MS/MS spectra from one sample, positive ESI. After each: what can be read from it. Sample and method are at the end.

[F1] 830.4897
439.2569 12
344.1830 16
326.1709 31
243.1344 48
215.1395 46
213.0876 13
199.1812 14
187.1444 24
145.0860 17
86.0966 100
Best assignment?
By mass alone: 86.0966 C5H12N+. tR 2.8 min.

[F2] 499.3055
373.1399 100
218.1542 39
149.0963 46 C10H13O+
135.1170 40
133.1013 64
121.1012 52
109.1013 55 C8H13+
107.0856 50 C8H11+
95.0856 51 C7H11+
81.0701 40 C6H9+
What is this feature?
Best ion formula, uncertain: C30H43O6+. tR 4.0 min.

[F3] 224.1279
224.1286 48 C12H18NO3+ (precursor)
177.0547 10
168.0658 100 C8H10NO3+ (C4H8 lost)
149.0236 39
124.0759 27 C7H10NO+ (C5H8O2 lost)
121.1012 11
107.0857 11 C8H11+ (C4H7NO3 lost)
95.0856 13 C7H11+ (C5H7NO3 lost)
81.0701 17 C6H9+ (C6H9NO3 lost)
57.0704 25 C4H9+ (C8H9NO3 lost)
What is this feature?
Best ion formula, uncertain: C12H18NO3+. tR 3.5 min.

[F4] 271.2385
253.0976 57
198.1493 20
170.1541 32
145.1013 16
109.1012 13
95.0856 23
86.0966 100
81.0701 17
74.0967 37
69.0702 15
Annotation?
By mass alone: 109.1012 C8H13+, 95.0856 C7H11+, 86.0966 C5H12N+, 81.0701 C6H9+, 74.0967 C4H12N+, 69.0702 C5H9+. tR 3.3 min.

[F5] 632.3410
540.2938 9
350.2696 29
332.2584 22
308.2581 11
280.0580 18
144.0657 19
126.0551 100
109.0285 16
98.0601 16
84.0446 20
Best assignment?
By mass alone: 144.0657 C6H10NO3+, 126.0551 C6H8NO2+, 109.0285 C6H5O2+, 84.0446 C4H6NO+. Formula candidates: C32H51NNaO10+ (score 0.12, explains 100%). tR 3.6 min.

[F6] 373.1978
243.1343 10 C11H19N2O4+ (C6H10O3 lost)
214.1076 14 C10H16NO4+ (C7H13NO3 lost)
197.1295 10 C10H17N2O2+ (C7H12O5 lost)
153.0547 11 C8H9O3+
132.1021 43 C6H14NO2+
107.0856 9 C8H11+
102.0550 26 C4H8NO2+
86.0966 100 C5H12N+
85.0650 12 C5H9O+
84.0446 16 C4H6NO+
Identity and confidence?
Best ion formula, uncertain: C17H29N2O7+. A better scan would help confirm this. tR 2.9 min.

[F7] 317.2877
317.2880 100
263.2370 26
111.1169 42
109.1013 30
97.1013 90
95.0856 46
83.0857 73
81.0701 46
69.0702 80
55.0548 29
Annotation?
By mass alone: 111.1169 C8H15+, 109.1013 C8H13+, 97.1013 C7H13+, 95.0856 C7H11+, 83.0857 C6H11+, 81.0701 C6H9+, 69.0702 C5H9+, 55.0548 C4H7+. tR 2.7 min.

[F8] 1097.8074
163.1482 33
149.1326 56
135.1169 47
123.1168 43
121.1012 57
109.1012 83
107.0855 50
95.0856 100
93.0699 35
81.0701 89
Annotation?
By mass alone: 163.1482 C12H19+, 149.1326 C11H17+, 123.1168 C9H15+, 109.1012 C8H13+, 107.0855 C8H11+, 95.0856 C7H11+, 93.0699 C7H9+, 81.0701 C6H9+. tR 4.7 min.

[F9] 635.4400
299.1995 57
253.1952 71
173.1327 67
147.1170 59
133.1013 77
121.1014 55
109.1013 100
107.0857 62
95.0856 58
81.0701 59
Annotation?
By mass alone: 173.1327 C13H17+, 109.1013 C8H13+, 107.0857 C8H11+, 95.0856 C7H11+, 81.0701 C6H9+. tR 4.7 min.

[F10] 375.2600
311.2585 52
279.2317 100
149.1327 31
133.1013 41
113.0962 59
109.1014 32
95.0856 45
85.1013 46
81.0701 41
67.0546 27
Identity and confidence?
Formula candidates: C17H35N4O5+ (score 0.55, explains 96%). Top candidate: [M+H]+ of C17H34N4O5. Under C17H35N4O5+: fragment formulas: 149.1327 C11H17+, 113.0962 C7H13O+, 109.1014 C8H13+, 95.0856 C7H11+, 85.1013 C6H13+, 81.0701 C6H9+, 67.0546 C5H7+. tR 4.2 min.

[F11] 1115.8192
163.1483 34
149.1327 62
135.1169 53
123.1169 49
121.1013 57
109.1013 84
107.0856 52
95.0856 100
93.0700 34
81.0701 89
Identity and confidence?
By mass alone: 163.1483 C12H19+, 149.1327 C11H17+, 123.1169 C9H15+, 109.1013 C8H13+, 107.0856 C8H11+, 95.0856 C7H11+, 93.0700 C7H9+, 81.0701 C6H9+. tR 4.1 min.

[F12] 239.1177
239.1183 100 C15H15N2O+ (precursor)
221.1539 33
220.1698 33
203.1433 14
197.1076 46 C13H13N2+ (C2H2O lost)
185.1326 17
142.0652 16 C10H8N+ (C5H7NO lost)
136.0758 53 C8H10NO+ (C7H5N lost)
119.0856 12 C9H11+ (C6H4N2O lost)
111.0805 25 C7H11O+ (C8H4N2 lost)
Which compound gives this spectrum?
Best ion formula, uncertain: C15H15N2O+. tR 2.9 min.

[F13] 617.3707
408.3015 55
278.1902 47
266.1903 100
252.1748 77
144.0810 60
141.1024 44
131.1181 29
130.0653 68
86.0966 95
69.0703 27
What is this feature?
By mass alone: 144.0810 C10H10N+, 141.1024 C7H13N2O+, 131.1181 C6H15N2O+, 130.0653 C9H8N+, 86.0966 C5H12N+, 69.0703 C5H9+. Formula candidates: C34H54N2O6P+ (score 0.12, explains 97%). tR 3.7 min.

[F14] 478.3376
386.2906 27 C21H40NO5+ (C3H8O3 lost)
368.2802 21 C21H38NO4+ (C3H10O4 lost)
320.2585 23
308.2580 17
144.0657 100 C6H10NO3+
126.0551 82 C6H8NO2+
96.0445 35 C5H6NO+
95.0856 8 C7H11+
84.0446 54 C4H6NO+
81.0701 6 C6H9+
What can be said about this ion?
Best ion formula, uncertain: C24H48NO8+. tR 3.8 min.

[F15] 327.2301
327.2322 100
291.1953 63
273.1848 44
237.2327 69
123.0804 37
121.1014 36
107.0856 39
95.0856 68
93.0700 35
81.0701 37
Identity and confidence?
By mass alone: 107.0856 C8H11+, 95.0856 C7H11+, 93.0700 C7H9+, 81.0701 C6H9+. tR 2.7 min.

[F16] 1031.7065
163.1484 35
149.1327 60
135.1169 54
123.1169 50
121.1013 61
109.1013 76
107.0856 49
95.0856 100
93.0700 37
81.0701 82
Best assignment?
By mass alone: 163.1484 C12H19+, 149.1327 C11H17+, 123.1169 C9H15+, 109.1013 C8H13+, 107.0856 C8H11+, 95.0856 C7H11+, 93.0700 C7H9+, 81.0701 C6H9+. tR 4.7 min.

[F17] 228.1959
228.1964 87 C13H26NO2+ (precursor)
168.1749 100 C11H22N+ (C2H4O2 lost)
167.1069 70
163.1119 87
145.1014 39
135.1169 70
121.1013 38
107.0857 39 C8H11+ (C5H15NO2 lost)
95.0856 68 C7H11+ (C6H15NO2 lost)
93.0700 35 C7H9+ (C6H17NO2 lost)
What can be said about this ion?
Best ion formula, uncertain: C13H26NO2+. tR 2.7 min.

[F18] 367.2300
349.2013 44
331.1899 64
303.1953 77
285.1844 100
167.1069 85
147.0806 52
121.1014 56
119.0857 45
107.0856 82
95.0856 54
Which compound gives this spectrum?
By mass alone: 119.0857 C9H11+, 107.0856 C8H11+, 95.0856 C7H11+. Formula candidates: C21H35O3S+ (score 0.21, explains 85%). tR 3.0 min.

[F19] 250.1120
250.1122 52 C11H16N5S+ (precursor)
194.0497 19 C7H8N5S+ (C4H8 lost)
182.0497 100 C6H8N5S+ (C5H8 lost)
159.1170 4
137.0599 5
134.0461 3
69.0702 14 C5H9+ (C6H7N5S lost)
Which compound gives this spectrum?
[M+H]+ of C11H15N5S; best candidate, uncertain: N-(3-methylbut-2-enyl)-2-methylsulfanyl-7H-purin-6-amine, CSc1nc(NCC=C(C)C)c2[nH]cnc2n1. Likely class: Imidazopyrimidines. tR 3.0 min.
Possible structures for C11H15N5S [M+H]+ (probability): N-(3-methylbut-2-enyl)-2-methylsulfanyl-7H-purin-6-amine, CSc1nc(NCC=C(C)C)c2[nH]cnc2n1, p=0.64; something else, p=0.36

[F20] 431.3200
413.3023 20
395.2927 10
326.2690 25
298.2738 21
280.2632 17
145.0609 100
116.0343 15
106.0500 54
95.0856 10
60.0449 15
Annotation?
By mass alone: 145.0609 C5H9N2O3+, 116.0343 C4H6NO3+, 106.0500 C3H8NO3+, 95.0856 C7H11+, 60.0449 C2H6NO+. tR 4.3 min.

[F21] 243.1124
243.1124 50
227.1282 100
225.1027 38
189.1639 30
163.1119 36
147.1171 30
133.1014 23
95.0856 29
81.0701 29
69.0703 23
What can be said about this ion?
Precursor loses H2O to 225.1027. By mass alone: 95.0856 C7H11+, 81.0701 C6H9+, 69.0703 C5H9+. tR 2.8 min.

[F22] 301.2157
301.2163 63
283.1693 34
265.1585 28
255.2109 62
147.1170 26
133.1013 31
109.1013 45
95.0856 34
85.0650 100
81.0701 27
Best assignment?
Precursor loses CH2O2 to 255.2109. By mass alone: 109.1013 C8H13+, 95.0856 C7H11+, 85.0650 C5H9O+, 81.0701 C6H9+. tR 3.0 min.

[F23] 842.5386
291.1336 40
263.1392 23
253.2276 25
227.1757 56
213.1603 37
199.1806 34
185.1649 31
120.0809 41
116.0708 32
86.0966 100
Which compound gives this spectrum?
By mass alone: 120.0809 C8H10N+, 116.0708 C5H10NO2+, 86.0966 C5H12N+. tR 4.1 min.

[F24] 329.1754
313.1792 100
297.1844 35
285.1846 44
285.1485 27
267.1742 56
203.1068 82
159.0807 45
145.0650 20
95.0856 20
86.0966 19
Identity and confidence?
By mass alone: 95.0856 C7H11+, 86.0966 C5H12N+. tR 3.2 min.

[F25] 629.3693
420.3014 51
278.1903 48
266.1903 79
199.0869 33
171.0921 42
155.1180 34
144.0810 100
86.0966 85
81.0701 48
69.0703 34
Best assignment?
By mass alone: 171.0921 C11H11N2+, 155.1180 C8H15N2O+, 144.0810 C10H10N+, 86.0966 C5H12N+, 81.0701 C6H9+, 69.0703 C5H9+. tR 4.1 min.

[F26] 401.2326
365.2120 100 C24H29O3+ (2 H2O lost)
347.2006 51 C24H27O2+ (3 H2O lost)
175.1120 45 C12H15O+
173.0963 76 C12H13O+
171.0807 47 C12H11O+
147.1170 58
147.0806 70 C10H11O+
145.1014 49
121.0649 61 C8H9O+
107.0856 51 C8H11+
What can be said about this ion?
Best ion formula, uncertain: C24H33O5+. tR 2.9 min.

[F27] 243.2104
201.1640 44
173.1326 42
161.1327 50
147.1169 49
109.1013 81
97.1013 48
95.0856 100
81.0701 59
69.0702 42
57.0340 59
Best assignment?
Precursor loses C3H6 to 201.1640. Formula candidates: C18H27+ (score 0.79, explains 94%). Under C18H27+: main product ions: 201.1640 C15H21+, 173.1326 C13H17+, 161.1327 C12H17+, 109.1013 C8H13+, 97.1013 C7H13+, 95.0856 C7H11+, 81.0701 C6H9+, 69.0702 C5H9+. tR 3.9 min.

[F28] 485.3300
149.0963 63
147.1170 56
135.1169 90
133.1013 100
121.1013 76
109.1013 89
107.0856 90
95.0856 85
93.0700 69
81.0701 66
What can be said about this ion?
Formula candidates: C23H49O10+ (score 0.56, explains 100%); C27H49O5S+ (score 0.30, explains 100%). Top candidate: [M+H]+ of C23H48O10. Under C23H49O10+: peaks explained: 149.0963 C10H13O+, 109.1013 C8H13+, 107.0856 C8H11+, 95.0856 C7H11+, 93.0700 C7H9+, 81.0701 C6H9+. tR 4.1 min.

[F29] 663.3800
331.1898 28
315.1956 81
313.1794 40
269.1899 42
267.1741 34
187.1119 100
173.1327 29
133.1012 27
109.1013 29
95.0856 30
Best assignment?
By mass alone: 173.1327 C13H17+, 109.1013 C8H13+, 95.0856 C7H11+. Formula candidates: C29H59O16+ (score 0.37, explains 100%); C40H56O6P+ (score 0.24, explains 100%). tR 4.7 min.

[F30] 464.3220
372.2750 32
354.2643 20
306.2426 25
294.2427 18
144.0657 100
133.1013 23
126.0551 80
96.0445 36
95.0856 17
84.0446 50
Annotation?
Formula candidates: C23H46NO8+ (score 0.63, explains 90%). Under C23H46NO8+: main product ions: 372.2750 C20H38NO5+, 354.2643 C20H36NO4+, 95.0856 C7H11+. tR 3.6 min.

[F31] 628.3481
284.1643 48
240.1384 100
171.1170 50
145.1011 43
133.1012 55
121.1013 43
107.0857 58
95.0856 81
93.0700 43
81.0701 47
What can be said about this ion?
Formula candidates: C35H50NO9+ (score 0.55, explains 100%). Under C35H50NO9+: fragment formulas: 284.1643 C18H22NO2+, 240.1384 C16H18NO+, 171.1170 C13H15+, 107.0857 C8H11+, 95.0856 C7H11+, 93.0700 C7H9+, 81.0701 C6H9+. tR 3.7 min.

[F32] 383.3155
365.3058 37 C23H41O3+ (H2O lost)
347.2951 42 C23H39O2+ (2 H2O lost)
319.2247 100
135.1170 38
121.1013 47
109.1013 46 C8H13+
107.0856 48 C8H11+
95.0856 61 C7H11+
93.0700 39 C7H9+
81.0701 60 C6H9+
Best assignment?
Best ion formula, uncertain: C23H43O4+. tR 3.6 min.

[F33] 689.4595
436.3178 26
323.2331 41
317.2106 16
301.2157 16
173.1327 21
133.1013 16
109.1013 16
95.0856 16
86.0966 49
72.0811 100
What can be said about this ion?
By mass alone: 173.1327 C13H17+, 109.1013 C8H13+, 95.0856 C7H11+, 86.0966 C5H12N+, 72.0811 C4H10N+. tR 4.6 min.

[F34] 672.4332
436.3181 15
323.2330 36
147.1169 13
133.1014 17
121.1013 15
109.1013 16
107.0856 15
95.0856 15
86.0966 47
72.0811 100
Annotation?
By mass alone: 109.1013 C8H13+, 107.0856 C8H11+, 95.0856 C7H11+, 86.0966 C5H12N+, 72.0811 C4H10N+. tR 4.6 min.

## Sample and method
Source given for the study: environmental samples
MS platform: Q Exactive
Preparation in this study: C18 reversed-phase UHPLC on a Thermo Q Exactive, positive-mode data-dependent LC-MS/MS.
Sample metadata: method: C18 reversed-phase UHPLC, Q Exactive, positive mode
Project: EMP 500 Metabolomics
